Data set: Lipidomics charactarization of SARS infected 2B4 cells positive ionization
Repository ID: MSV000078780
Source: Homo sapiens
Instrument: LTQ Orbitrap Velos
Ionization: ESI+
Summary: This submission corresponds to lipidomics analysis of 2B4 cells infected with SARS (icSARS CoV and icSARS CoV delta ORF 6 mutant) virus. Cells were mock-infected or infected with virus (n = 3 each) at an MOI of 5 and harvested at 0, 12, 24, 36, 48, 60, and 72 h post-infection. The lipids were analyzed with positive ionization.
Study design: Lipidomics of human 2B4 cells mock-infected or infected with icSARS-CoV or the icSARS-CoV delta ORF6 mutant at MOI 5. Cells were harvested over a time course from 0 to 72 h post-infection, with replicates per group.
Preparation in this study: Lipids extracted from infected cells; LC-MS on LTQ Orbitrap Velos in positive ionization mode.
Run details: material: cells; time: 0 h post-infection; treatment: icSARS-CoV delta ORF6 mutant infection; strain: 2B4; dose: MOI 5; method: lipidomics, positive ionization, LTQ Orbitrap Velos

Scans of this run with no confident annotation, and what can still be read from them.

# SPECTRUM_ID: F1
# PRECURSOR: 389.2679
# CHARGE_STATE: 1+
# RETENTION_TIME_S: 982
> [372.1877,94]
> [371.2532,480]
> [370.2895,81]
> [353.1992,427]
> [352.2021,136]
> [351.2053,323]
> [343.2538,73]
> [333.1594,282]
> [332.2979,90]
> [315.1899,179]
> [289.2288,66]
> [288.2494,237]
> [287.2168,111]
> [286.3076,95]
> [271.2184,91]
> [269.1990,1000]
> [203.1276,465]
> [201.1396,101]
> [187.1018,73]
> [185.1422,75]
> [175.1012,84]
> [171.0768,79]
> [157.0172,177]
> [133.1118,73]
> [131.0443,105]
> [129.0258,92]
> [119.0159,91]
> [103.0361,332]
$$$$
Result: Ion formula probably C24H37O4+. Much of the strong signal is not assigned to this ion.

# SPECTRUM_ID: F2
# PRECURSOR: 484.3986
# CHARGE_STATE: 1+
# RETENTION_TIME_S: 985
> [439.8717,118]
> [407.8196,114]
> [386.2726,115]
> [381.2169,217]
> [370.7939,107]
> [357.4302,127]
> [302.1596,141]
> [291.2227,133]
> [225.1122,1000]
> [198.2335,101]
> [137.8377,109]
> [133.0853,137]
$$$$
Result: Ion formula probably C28H54NO5+. This scan alone may not settle the call.
Peak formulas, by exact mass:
- 225.1122: C12H17O4+

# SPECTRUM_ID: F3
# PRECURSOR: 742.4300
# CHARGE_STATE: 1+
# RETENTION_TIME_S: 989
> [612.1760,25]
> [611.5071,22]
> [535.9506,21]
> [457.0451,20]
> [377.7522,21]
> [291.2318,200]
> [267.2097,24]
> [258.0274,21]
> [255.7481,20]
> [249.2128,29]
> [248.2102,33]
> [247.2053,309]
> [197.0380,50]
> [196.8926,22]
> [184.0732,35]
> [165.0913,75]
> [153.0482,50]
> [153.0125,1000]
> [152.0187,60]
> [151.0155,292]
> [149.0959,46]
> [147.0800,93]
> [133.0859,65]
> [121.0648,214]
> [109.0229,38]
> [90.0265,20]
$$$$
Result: By mass alone: 133.0859 C6H13O3+, 121.0648 C8H9O+.

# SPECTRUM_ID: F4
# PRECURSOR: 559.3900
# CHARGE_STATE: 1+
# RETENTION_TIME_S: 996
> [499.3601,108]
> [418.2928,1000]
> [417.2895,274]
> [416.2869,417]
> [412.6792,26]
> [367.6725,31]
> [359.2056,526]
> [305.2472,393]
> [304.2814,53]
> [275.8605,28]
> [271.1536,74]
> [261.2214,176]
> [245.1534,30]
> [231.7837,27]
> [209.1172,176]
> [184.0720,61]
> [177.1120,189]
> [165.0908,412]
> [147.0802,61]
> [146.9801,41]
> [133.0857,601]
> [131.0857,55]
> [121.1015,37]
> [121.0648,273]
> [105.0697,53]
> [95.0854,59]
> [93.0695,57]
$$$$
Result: By mass alone: 133.0857 C6H13O3+, 131.0857 C10H11+, 121.0648 C8H9O+, 105.0697 C8H9+, 95.0854 C7H11+, 93.0695 C7H9+. Possible markers: 133.0857 (polyethylene glycol unit).

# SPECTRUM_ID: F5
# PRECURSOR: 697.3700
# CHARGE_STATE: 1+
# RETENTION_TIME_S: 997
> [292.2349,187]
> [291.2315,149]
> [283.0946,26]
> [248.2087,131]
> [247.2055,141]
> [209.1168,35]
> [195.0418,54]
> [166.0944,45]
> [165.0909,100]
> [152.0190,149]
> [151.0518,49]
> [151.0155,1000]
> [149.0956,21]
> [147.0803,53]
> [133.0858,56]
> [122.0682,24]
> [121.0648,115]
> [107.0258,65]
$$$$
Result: By mass alone: 133.0858 C6H13O3+, 121.0648 C8H9O+.

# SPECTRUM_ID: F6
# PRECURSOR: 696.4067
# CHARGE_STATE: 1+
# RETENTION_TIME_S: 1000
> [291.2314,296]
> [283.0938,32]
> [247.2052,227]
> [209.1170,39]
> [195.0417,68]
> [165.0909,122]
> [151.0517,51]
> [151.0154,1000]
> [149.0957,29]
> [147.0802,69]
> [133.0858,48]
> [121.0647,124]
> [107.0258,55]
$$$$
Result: By mass alone: 121.0647 C8H9O+. Ranked ion formulas (unconfirmed): C33H63NO12P+, score 0.27.

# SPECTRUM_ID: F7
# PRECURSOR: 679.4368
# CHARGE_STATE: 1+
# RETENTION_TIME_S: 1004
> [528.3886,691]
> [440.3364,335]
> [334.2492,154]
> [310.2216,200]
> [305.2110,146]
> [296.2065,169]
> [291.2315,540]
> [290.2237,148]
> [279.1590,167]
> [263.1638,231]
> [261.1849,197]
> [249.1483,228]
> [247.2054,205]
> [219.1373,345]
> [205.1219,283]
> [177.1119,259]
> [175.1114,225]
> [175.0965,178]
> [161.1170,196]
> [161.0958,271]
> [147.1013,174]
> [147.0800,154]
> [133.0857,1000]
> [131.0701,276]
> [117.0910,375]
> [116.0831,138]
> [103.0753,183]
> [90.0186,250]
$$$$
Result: By mass alone: 131.0701 C6H11O3+, 117.0910 C6H13O2+, 103.0753 C5H11O2+. Ranked ion formulas (unconfirmed): C33H63N2O12+, score 0.14.

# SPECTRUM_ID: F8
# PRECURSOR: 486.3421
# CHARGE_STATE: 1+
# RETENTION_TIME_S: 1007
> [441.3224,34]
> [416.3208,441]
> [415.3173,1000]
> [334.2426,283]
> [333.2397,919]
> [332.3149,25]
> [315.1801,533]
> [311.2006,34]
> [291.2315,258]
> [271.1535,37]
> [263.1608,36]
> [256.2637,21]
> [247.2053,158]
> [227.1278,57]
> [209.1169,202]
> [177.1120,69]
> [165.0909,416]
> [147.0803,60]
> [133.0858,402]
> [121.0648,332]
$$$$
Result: C26H48NO7+; most likely C26H44O7 as [M+NH4]+. No structure assigned.
